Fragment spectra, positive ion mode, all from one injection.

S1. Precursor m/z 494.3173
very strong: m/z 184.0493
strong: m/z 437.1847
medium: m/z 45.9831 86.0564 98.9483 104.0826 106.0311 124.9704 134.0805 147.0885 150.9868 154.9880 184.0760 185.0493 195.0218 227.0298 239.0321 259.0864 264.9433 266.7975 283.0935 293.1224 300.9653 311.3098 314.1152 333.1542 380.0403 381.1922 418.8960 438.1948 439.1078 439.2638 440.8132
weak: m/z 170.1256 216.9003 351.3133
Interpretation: Low-mass fragments fit 134.0805 C5H12NO3+, 104.0826 C3H10N3O+. No confident formula. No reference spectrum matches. Eluted at 5.2 min.

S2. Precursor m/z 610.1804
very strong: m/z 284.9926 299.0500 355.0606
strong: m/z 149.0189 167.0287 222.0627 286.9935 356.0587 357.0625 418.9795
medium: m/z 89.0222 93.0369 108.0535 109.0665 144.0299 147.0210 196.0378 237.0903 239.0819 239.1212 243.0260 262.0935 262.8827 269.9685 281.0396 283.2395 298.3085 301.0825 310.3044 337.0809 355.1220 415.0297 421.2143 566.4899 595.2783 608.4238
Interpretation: Low-mass fragments fit 144.0299 C5H6NO4+, 89.0222 C3H5O3+. No confident formula. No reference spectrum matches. Eluted at 7.0 min.

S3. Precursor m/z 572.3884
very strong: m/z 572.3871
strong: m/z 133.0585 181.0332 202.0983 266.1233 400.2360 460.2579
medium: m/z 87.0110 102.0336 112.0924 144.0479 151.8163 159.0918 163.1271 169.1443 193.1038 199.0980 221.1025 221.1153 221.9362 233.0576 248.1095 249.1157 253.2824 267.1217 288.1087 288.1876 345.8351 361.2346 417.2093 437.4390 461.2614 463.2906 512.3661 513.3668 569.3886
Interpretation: Mass differences fit C2H4O2 to 512.3661. Low-mass fragments fit 102.0336 C7H4N+. No confident formula. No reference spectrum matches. Eluted at 7.4 min.

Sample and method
Sample origin: Homo sapiens
Mass spectrometer: maXis
Method: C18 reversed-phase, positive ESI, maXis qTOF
Material: sputum
Project: Cross Sectional CF Sputum Samples
Tags: cystic fibrosis, sputum
Repository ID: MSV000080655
